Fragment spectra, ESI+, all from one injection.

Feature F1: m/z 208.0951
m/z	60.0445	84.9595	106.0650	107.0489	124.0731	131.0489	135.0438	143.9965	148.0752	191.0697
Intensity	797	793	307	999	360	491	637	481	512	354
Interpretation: Likely 3-acetamido-3-phenylpropanoic acid, CC(=O)NC(CC(=O)O)c1ccccc1 (C11H13NO3, [M+H]+). It comes off at 2.4 min.
Candidates for C11H13NO3 [M+H]+, with the chance of each: 3-acetamido-3-phenylpropanoic acid, CC(=O)NC(CC(=O)O)c1ccccc1 0.70 | not listed 0.30
Assigned peaks: 60.0445 = C2H6NO+ | 106.0650 = C7H8N+ | 107.0489 = C7H7O+ | 131.0489 = C9H7O+ loss of C2H7NO2 | 135.0438 = C8H7O2+ loss of C3H7NO | 148.0752 = C9H10NO+ (*C(NC(C)=O)c1ccccc1) | 191.0697 = C11H11O3+ loss of NH3

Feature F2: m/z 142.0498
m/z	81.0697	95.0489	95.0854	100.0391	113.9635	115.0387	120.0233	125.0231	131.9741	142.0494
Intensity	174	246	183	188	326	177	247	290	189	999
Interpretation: Ion formula C6H8NO3+; adduct and structure open. A better scan would help confirm this. It comes off at 2.5 min.

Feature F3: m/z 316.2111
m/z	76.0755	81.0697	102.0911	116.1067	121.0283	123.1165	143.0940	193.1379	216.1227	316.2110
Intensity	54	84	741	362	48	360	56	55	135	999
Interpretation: Tentatively COC(=O)CCC(=O)OCCN1C(C)(C)CC(O)CC1(C)C or a related isomer (C16H29NO5, [M+H]+). It comes off at 2.5 min.
Candidates for C16H29NO5 [M+H]+, with the chance of each: COC(=O)CCC(=O)OCCN1C(C)(C)CC(O)CC1(C)C 0.20 | C=C(CC(=O)OC)OOCCN1C(C)(C)CC(O)CC1(C)C 0.06 | COC(=O)CCC(=O)OCCN1C(C)(C)CCC(O)C1(C)C 0.05 | COC(=O)CCC(=O)OC1CC(C)(C)N(CCO)C(C)(C)C1 (in silico) 0.03 | not listed 0.66
Assigned peaks: 76.0755 = C3H10NO+ | 81.0697 = C6H9+ | 102.0911 = C5H12NO+ | 116.1067 = C6H14NO+ | 121.0283 = C7H5O2+ | 123.1165 = C9H15+ | 216.1227 = C10H18NO4+ | 316.2110 = C16H30NO5+ (precursor)

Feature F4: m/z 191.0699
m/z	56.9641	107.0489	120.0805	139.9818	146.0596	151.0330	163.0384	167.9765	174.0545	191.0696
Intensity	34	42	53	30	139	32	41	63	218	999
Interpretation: Mass differences fit C2H4 to 163.0384. Low-mass fragments fit 107.0489 C7H7O+. No confident formula. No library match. It comes off at 2.5 min.

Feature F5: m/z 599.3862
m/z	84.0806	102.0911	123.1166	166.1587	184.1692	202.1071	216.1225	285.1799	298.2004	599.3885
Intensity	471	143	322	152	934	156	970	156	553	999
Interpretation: Ion formula probably C31H55N2O9+. It comes off at 2.7 min.
Assigned peaks: 84.0806 = C5H10N+ | 102.0911 = C5H12NO+ | 123.1166 = C9H15+ | 166.1587 = C11H20N+ | 184.1692 = C11H22NO+ | 202.1071 = C9H16NO4+ | 216.1225 = C10H18NO4+ | 285.1799 = C14H25N2O4+ | 298.2004 = C16H28NO4+ | 599.3885 = C31H55N2O9+ (precursor)

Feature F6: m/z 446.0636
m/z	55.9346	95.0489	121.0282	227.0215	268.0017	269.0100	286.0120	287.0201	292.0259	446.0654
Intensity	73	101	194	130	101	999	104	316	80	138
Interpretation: Likely iron adduct ion: FeC18H20N3O7+. It comes off at 2.7 min.

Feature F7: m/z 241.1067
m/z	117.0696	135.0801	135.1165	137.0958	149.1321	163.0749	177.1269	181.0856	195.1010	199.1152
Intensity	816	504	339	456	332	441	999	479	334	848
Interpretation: Likely formula C12H16O5 ([M+H]+, ion C12H17O5+). It comes off at 2.7 min.
Candidates for C12H16O5 [M+H]+, with the chance of each: 2-carboxyethyl-5-furanpentanoic acid, O=C(O)CCCCc1ccc(CCC(=O)O)o1 0.18 | 3-methyl-5-carboxypropyl-2-furanpropanoic acid, Cc1cc(CCCC(=O)O)oc1CCC(=O)O 0.04 | not listed 0.78
Assigned peaks: 117.0696 = C9H9+ | 135.0801 = C9H11O+ | 135.1165 = C10H15+ | 137.0958 = C9H13O+ | 163.0749 = C10H11O2+ loss of C2H6O3 | 181.0856 = C10H13O3+ loss of C2H4O2 | 195.1010 = C11H15O3+ loss of CH2O2

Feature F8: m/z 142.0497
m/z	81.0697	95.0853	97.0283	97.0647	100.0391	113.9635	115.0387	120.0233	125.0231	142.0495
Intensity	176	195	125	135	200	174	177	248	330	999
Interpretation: Ion formula C6H8NO3+; adduct and structure open. A better scan would help confirm this. It comes off at 2.7 min.

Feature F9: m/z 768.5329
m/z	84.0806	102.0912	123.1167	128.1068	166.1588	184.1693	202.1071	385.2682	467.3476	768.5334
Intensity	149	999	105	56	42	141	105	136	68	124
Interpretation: Low-mass fragments fit 128.1068 C7H14NO+, 123.1167 C9H15+, 102.0912 C5H12NO+, 84.0806 C5H10N+. No confident formula. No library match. It comes off at 2.8 min.

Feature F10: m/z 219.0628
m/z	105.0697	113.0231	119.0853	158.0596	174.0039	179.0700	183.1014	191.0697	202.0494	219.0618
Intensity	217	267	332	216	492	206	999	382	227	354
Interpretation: Ion formula probably C10H12NaO4+. It comes off at 2.8 min.

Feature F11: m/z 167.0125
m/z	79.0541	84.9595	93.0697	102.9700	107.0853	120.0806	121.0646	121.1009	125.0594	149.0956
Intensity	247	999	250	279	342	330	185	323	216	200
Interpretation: Likely calcium adduct ion: CaC5H7N2O2+. A better scan would help confirm this. It comes off at 2.8 min.

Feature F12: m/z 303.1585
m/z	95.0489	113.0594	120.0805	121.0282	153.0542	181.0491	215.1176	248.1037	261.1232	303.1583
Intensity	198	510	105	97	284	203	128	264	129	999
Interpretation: Candidate ion formulas, none certain: C18H23O4+, score 0.51. Under C18H23O4+: fragments: 181.0491 C9H9O4+, 153.0542 C8H9O3+, 121.0282 C7H5O2+, 113.0594 C6H9O2+, 95.0489 C6H7O+. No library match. It comes off at 2.8 min.

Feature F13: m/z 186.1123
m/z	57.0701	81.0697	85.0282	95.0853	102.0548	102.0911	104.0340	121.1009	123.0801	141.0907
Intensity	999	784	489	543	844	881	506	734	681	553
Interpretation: Likely formula C9H15NO3 ([M+H]+, ion C9H16NO3+). It comes off at 2.8 min.
Candidates for C9H15NO3 [M+H]+, with the chance of each: CC(=O)CC(=O)NC(=O)CC(C)C (in silico) 0.07 | 2-methyl-N-(3-oxobutanoyl)butanamide, CCC(C)C(=O)NC(=O)CC(C)=O 0.06 | N-(3-oxobutanoyl)pentanamide, CCCCC(=O)NC(=O)CC(C)=O 0.04 | not listed 0.83
Assigned peaks: 57.0701 = C4H9+ | 81.0697 = C6H9+ | 85.0282 = C4H5O2+ | 95.0853 = C7H11+ loss of C2H5NO3 | 102.0548 = C4H8NO2+ loss of C5H8O | 102.0911 = C5H12NO+ loss of C4H4O2 | 104.0340 = C3H6NO3+ loss of C6H10 | 123.0801 = C8H11O+ loss of CH5NO2 | 141.0907 = C8H13O2+ loss of CH3NO

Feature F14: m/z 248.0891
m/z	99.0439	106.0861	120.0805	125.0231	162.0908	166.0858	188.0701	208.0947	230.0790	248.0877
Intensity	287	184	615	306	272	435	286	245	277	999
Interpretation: Likely formula C11H15NO4 ([M+Na]+, ion C11H15NNaO4+). It comes off at 2.9 min.
Assigned peaks: 99.0439 = C5H7O2+ | 106.0861 = C4H12NO2+ | 120.0805 = C8H10N+ | 125.0231 = C6H5O3+ | 162.0908 = C10H12NO+ loss of CH3NaO3 | 166.0858 = C9H12NO2+ loss of C2H3NaO2 | 188.0701 = C11H10NO2+ loss of H5NaO2 | 230.0790 = C11H13NNaO3+ loss of H2O | 248.0877 = C11H15NNaO4+ (precursor)

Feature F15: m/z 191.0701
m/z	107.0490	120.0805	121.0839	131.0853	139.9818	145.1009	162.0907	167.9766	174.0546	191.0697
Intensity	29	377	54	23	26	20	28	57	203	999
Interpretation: Low-mass fragments fit 131.0853 C10H11+, 107.0490 C7H7O+. No confident formula. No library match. It comes off at 2.9 min.

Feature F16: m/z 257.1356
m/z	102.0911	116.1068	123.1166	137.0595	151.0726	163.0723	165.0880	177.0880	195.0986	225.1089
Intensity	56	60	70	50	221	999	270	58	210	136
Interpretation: Mass differences fit CH4O to 225.1089. Low-mass fragments fit 116.1068 C6H14NO+, 102.0911 C5H12NO+. Candidate ion formulas, none certain: C11H22NaO5+, score 0.09. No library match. It comes off at 2.9 min.

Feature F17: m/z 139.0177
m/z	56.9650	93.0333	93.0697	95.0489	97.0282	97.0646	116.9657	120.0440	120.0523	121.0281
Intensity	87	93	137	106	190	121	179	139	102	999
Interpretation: No confident formula. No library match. It comes off at 2.9 min.

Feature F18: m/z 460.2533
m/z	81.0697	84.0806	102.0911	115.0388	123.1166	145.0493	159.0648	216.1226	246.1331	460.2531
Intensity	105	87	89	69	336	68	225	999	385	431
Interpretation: Ion formula probably C22H38NO9+. It comes off at 3.0 min.
Assigned peaks: 81.0697 = C6H9+ | 84.0806 = C5H10N+ | 102.0911 = C5H12NO+ | 115.0388 = C5H7O3+ | 123.1166 = C9H15+ | 145.0493 = C6H9O4+ | 159.0648 = C7H11O4+ | 216.1226 = C10H18NO4+ | 246.1331 = C11H20NO5+ | 460.2531 = C22H38NO9+ (precursor)

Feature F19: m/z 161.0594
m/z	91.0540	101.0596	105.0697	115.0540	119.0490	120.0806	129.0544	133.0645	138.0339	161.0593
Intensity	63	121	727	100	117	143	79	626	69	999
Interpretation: Mass differences fit CO to 133.0645, C2H2O to 119.0490, CH2O2 to 115.0540. Candidate ion formulas, none certain: C10H9O2+, score 0.93. Under C10H9O2+: peaks explained: 133.0645 C9H9O+, 119.0490 C8H7O+, 115.0540 C9H7+, 105.0697 C8H9+, 91.0540 C7H7+. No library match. It comes off at 3.0 min.

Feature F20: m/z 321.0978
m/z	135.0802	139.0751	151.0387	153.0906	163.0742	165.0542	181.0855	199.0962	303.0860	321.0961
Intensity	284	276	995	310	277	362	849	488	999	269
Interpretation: Ion formula probably C16H17O7+. It comes off at 3.0 min.
Assigned peaks: 135.0802 = C9H11O+ | 139.0751 = C8H11O2+ | 151.0387 = C8H7O3+ | 153.0906 = C9H13O2+ | 163.0742 = C10H11O2+ | 165.0542 = C9H9O3+ | 181.0855 = C10H13O3+ | 303.0860 = C16H15O6+ loss of H2O | 321.0961 = C16H17O7+ (precursor)

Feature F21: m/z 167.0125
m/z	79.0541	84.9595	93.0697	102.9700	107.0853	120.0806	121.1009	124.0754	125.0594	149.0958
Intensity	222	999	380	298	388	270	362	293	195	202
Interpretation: Likely calcium adduct ion: CaC5H7N2O2+. A better scan would help confirm this. It comes off at 3.0 min.

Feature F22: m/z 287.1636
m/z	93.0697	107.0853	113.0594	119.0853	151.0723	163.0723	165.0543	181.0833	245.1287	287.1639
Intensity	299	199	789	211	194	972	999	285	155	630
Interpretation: Ion formula probably C18H23O3+. It comes off at 3.0 min.
Assigned peaks: 93.0697 = C7H9+ | 107.0853 = C8H11+ | 113.0594 = C6H9O2+ | 119.0853 = C9H11+ | 165.0543 = C9H9O3+ | 287.1639 = C18H23O3+ (precursor)

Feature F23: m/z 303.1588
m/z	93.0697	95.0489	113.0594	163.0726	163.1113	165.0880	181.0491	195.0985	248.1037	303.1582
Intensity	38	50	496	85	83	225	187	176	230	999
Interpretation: Likely formula C18H22O4 ([M+H]+, ion C18H23O4+). It comes off at 3.0 min.
Candidates for C18H22O4 [M+H]+, with the chance of each: Solanapyrone A, COc1cc(C2C(C)C=CC3CCCCC32)oc(=O)c1C=O 0.15 | prosolanapyrone III, CC=CC=CCCCCC=Cc1cc(OC)c(C=O)c(=O)o1 0.10 | C=C1CCC(=C(C)C)CC1CC1=C(O)C(=O)C(OC)=CC1=O 0.04 | not listed 0.71
Assigned peaks: 93.0697 = C7H9+ | 95.0489 = C6H7O+ | 113.0594 = C6H9O2+ | 163.1113 = C11H15O+ | 181.0491 = C9H9O4+ | 248.1037 = C14H16O4+• | 303.1582 = C18H23O4+ (precursor)

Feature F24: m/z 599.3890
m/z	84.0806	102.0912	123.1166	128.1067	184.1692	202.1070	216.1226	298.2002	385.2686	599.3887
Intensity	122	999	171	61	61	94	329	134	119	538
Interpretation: Candidate ion formulas, none certain: C31H55N2O9+, score 0.65. Under C31H55N2O9+: fragment formulas: 385.2686 C20H37N2O5+, 298.2002 C16H28NO4+, 216.1226 C10H18NO4+, 202.1070 C9H16NO4+, 184.1692 C11H22NO+, 128.1067 C7H14NO+, 123.1166 C9H15+, 102.0912 C5H12NO+, 84.0806 C5H10N+. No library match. It comes off at 3.0 min.

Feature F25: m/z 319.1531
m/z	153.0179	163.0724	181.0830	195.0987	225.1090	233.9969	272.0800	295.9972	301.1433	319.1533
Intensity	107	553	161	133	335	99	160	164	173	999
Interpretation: Ion formula probably C18H23O5+. Much of the strong signal is not assigned to this ion. It comes off at 3.0 min.

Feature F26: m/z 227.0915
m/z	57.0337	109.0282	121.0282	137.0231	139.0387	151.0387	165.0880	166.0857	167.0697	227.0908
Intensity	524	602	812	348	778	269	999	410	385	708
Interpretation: Likely formula C11H14O5 ([M+H]+, ion C11H15O5+). It comes off at 3.0 min.
Candidates for C11H14O5 [M+H]+, with the chance of each: Sarracenin, COC(=O)C1=COC2OC3CC1C2C(C)O3 0.19 | COC(=O)C1=COC2OC3OC(C)CC2C13 0.06 | (2'-oxodelitpyrone A, CCC(=O)C(O)c1c(OC)cc(=O)oc1C 0.03 | not listed 0.72
Assigned peaks: 57.0337 = C3H5O+ | 109.0282 = C6H5O2+ | 121.0282 = C7H5O2+ | 137.0231 = C7H5O3+ loss of C4H10O2 | 139.0387 = C7H7O3+ loss of C4H8O2 | 151.0387 = C8H7O3+ loss of C3H8O2 | 167.0697 = C9H11O3+ loss of C2H4O2 | 227.0908 = C11H15O5+ (precursor)

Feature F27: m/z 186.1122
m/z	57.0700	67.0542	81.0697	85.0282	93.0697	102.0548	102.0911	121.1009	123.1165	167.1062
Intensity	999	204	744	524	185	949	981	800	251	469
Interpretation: Likely formula C9H15NO3 ([M+H]+, ion C9H16NO3+). It comes off at 3.0 min.
Candidates for C9H15NO3 [M+H]+, with the chance of each: CC(=O)CC(=O)NC(=O)CC(C)C (in silico) 0.07 | 2-methyl-N-(3-oxobutanoyl)butanamide, CCC(C)C(=O)NC(=O)CC(C)=O 0.06 | N-(3-oxobutanoyl)pentanamide, CCCCC(=O)NC(=O)CC(C)=O 0.04 | not listed 0.83
Assigned peaks: 57.0700 = C4H9+ | 67.0542 = C5H7+ | 81.0697 = C6H9+ | 85.0282 = C4H5O2+ | 93.0697 = C7H9+ loss of C2H7NO3 | 102.0548 = C4H8NO2+ loss of C5H8O | 102.0911 = C5H12NO+ loss of C4H4O2

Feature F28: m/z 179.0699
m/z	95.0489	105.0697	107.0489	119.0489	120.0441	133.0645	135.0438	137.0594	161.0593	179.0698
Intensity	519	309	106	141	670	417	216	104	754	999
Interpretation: Likely formula C10H10O3 ([M+H]+, ion C10H11O3+). It comes off at 3.1 min.
Assigned peaks: 95.0489 = C6H7O+ loss of C4H4O2 | 105.0697 = C8H9+ loss of C2H2O3 | 107.0489 = C7H7O+ loss of C3H4O2 | 119.0489 = C8H7O+ loss of C2H4O2 | 133.0645 = C9H9O+ loss of CH2O2 | 135.0438 = C8H7O2+ loss of C2H4O | 137.0594 = C8H9O2+ loss of C2H2O | 161.0593 = C10H9O2+ loss of H2O | 179.0698 = C10H11O3+ (precursor)

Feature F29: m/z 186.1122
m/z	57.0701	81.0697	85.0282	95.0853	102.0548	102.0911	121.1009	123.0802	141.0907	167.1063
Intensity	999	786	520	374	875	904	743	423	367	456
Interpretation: Likely formula C9H15NO3 ([M+H]+, ion C9H16NO3+). It comes off at 3.2 min.
Candidates for C9H15NO3 [M+H]+, with the chance of each: CC(=O)CC(=O)NC(=O)CC(C)C (in silico) 0.07 | 2-methyl-N-(3-oxobutanoyl)butanamide, CCC(C)C(=O)NC(=O)CC(C)=O 0.06 | N-(3-oxobutanoyl)pentanamide, CCCCC(=O)NC(=O)CC(C)=O 0.04 | not listed 0.83
Assigned peaks: 57.0701 = C4H9+ | 81.0697 = C6H9+ | 85.0282 = C4H5O2+ | 95.0853 = C7H11+ loss of C2H5NO3 | 102.0548 = C4H8NO2+ loss of C5H8O | 102.0911 = C5H12NO+ loss of C4H4O2 | 123.0802 = C8H11O+ loss of CH5NO2 | 141.0907 = C8H13O2+ loss of CH3NO

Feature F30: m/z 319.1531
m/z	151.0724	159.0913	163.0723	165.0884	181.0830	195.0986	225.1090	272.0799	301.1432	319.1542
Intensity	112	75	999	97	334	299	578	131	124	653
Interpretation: Ion formula probably C18H23O5+. Much of the strong signal is not assigned to this ion. It comes off at 3.3 min.

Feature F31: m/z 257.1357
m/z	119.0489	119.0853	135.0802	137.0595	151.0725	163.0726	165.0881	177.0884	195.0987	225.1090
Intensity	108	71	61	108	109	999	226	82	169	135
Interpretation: Mass differences fit CH4O to 225.1090. Low-mass fragments fit 119.0853 C9H11+. Candidate ion formulas, none certain: C11H22NaO5+, score 0.33. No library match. It comes off at 3.3 min.

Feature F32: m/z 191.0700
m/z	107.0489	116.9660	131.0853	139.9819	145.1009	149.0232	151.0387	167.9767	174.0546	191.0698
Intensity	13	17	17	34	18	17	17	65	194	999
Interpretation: Ion formula probably C11H11O3+. A better scan would help confirm this. It comes off at 3.3 min.

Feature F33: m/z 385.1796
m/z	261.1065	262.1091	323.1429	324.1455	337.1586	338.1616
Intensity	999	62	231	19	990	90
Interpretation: Ion formula probably C13H26N6NaO6+. It comes off at 3.4 min.
Candidates for C13H26N6O6 [M+Na]+, with the chance of each: COCN(COC)c1nc(N(CO)CO)nc(N(COC)COC)n1 0.32 | COCN(CO)c1nc(N(CO)COC)nc(N(COC)COC)n1 0.12 | not listed 0.56
Assigned peaks: 323.1429 = C11H20N6NaO4+ loss of C2H6O2 | 337.1586 = C12H22N6NaO4+ loss of CH4O2

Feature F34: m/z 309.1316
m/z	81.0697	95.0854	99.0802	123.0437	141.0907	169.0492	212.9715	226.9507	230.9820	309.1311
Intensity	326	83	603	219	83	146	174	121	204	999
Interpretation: [M+H]+ of C16H20O6; best candidate, uncertain: 11-Hydroxycurvularin, CC1CCCC(O)CC(=O)c2c(O)cc(O)cc2CC(=O)O1. It comes off at 3.4 min.
Candidates for C16H20O6 [M+H]+, with the chance of each: 11-Hydroxycurvularin, CC1CCCC(O)CC(=O)c2c(O)cc(O)cc2CC(=O)O1 0.64 | Curvulone C, CC1CCCC(CC(=O)c2c(O)cc(O)cc2CC(=O)O)O1 0.09 | Sumalactone D, CC(O)C1CCCCC(=O)c2c(O)cc(O)cc2CC(=O)O1 0.04 | not listed 0.23
Assigned peaks: 81.0697 = C6H9+ | 95.0854 = C7H11+ | 99.0802 = C6H11O+ | 123.0437 = C7H7O2+ | 141.0907 = C8H13O2+ | 169.0492 = C8H9O4+ | 309.1311 = C16H21O6+ (precursor)

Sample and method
Organism: Alternaria
Acquired on: Q Exactive
Study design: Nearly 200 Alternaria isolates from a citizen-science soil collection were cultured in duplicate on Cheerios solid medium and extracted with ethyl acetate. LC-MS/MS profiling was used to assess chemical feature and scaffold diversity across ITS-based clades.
Material: fungal culture extract
Extract: ethyl acetate
Time: 3 weeks
Method: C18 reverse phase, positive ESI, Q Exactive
Title: Chemical and Genetic Fungal Diversity
Keywords: LCMS, ALTERNARIA
Accession: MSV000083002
